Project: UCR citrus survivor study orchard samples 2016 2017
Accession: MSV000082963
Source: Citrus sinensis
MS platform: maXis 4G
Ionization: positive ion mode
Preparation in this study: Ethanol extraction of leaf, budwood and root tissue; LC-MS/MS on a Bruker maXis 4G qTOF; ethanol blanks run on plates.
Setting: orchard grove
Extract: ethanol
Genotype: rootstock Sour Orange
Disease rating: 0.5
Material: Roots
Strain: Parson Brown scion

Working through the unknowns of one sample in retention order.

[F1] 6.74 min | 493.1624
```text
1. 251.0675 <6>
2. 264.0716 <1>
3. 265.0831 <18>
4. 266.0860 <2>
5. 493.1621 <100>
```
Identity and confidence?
Likely formula C29H26O6 ([M+Na]+, ion C29H26NaO6+). Class: Coumarins and derivatives.
Peaks:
  251.0675 = C14H12NaO3+
  493.1621 = C29H26NaO6+ precursor

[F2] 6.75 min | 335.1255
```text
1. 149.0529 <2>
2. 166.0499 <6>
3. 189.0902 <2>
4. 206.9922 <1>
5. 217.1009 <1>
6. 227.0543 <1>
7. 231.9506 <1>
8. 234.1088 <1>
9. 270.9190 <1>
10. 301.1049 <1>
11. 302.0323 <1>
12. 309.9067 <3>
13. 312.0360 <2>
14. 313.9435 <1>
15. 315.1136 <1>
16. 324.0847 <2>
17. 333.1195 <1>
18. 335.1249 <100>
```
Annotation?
Composition C19H20NaO4+; not identified further. Another ion of the same compound would help confirm this.

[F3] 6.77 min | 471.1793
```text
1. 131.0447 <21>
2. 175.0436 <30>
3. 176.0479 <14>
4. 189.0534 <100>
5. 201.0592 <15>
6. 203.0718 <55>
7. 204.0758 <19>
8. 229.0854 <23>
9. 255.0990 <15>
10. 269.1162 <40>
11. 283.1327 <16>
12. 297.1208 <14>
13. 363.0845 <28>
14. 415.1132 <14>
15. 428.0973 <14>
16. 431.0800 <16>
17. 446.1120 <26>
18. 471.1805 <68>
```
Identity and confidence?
Tentative composition C29H27O6+.
Peaks:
  189.0534 = C11H9O3+
  203.0718 = C12H11O3+
  229.0854 = C14H13O3+
  255.0990 = C16H15O3+
  269.1162 = C17H17O3+
  283.1327 = C18H19O3+ (loss of C11H8O3)
  363.0845 = C21H15O6+ (loss of C8H12)
  471.1805 = C29H27O6+ precursor

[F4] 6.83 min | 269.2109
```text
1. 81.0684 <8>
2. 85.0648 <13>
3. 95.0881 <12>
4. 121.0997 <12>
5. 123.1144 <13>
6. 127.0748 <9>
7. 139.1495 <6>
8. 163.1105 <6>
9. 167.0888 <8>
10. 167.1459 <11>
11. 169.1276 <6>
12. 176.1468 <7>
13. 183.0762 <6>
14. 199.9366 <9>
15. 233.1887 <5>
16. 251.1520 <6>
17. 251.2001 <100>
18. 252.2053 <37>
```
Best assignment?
Likely formula C16H28O3 ([M+H]+, ion C16H29O3+).
Chance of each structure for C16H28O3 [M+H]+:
  NP45, CC1(C)CCCC2(C)C1CCC(C)(O)C2CC(=O)O: 0.15
  none of these: 0.85
Peaks:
  81.0684 = C6H9+ (loss of C10H20O3)
  85.0648 = C5H9O+ (loss of C11H20O2)
  121.0997 = C9H13+ (loss of C7H16O3)
  127.0748 = C7H11O2+ (loss of C9H18O)
  233.1887 = C16H25O+ (loss of 2 H2O)
  251.2001 = C16H27O2+ (loss of H2O)

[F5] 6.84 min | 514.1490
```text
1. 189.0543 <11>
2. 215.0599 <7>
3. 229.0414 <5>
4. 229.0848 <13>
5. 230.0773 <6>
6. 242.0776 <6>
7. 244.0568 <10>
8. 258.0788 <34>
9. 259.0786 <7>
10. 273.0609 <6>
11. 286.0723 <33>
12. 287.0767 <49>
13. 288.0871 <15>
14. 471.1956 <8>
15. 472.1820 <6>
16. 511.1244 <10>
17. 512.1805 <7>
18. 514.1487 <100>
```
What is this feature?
Likely formula C29H23NO8 ([M+H]+, ion C29H24NO8+). Class: Quinolines and derivatives.
Chance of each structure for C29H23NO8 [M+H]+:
  Dioxinoacrimarine A, COc1cc(O)c2c(=O)c3ccc4c(c3n(C)c2c1)OCC(C)(C=Cc1c(O)ccc2ccc(=O)oc12)O4: 0.44
  none of these: 0.56
Peaks:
  189.0543 = C11H9O3+
  229.0848 = C14H13O3+
  259.0786 = C11H15O7+
  273.0609 = C11H13O8+
  286.0723 = C15H12NO5+
  287.0767 = C12H15O8+
  288.0871 = C15H14NO5+
  514.1487 = C29H24NO8+ precursor

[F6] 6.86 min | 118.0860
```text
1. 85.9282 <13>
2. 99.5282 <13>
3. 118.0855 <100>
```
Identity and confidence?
Composition C5H12NO2+; not identified further. A better scan would help confirm this.

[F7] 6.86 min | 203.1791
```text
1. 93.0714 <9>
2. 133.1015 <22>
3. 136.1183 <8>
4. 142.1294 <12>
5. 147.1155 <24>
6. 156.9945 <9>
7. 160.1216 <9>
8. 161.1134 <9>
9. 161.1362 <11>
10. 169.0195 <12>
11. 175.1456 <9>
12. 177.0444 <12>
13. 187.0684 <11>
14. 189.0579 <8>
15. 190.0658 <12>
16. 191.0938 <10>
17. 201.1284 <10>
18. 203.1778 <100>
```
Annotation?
[M+H-H2O]+ of C15H24O; best candidate, uncertain: C=C1CCC(C(C)C)=CC2C1CCC2(C)O.

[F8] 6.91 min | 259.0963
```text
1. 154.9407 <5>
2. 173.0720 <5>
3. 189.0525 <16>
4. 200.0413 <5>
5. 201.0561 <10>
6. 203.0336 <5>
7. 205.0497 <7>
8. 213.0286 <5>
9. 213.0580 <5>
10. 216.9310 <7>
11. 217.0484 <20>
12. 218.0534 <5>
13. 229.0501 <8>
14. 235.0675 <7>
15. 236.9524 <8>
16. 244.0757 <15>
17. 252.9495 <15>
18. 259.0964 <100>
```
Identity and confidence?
Composition C15H15O4+; not identified further.
